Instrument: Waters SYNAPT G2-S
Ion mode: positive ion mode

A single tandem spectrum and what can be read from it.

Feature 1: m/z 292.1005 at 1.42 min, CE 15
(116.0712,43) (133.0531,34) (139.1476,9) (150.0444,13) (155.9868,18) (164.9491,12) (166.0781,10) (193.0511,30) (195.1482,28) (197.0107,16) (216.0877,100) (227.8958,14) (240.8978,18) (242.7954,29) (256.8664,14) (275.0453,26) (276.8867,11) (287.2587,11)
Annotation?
No annotation. The spectrum may be mixed.
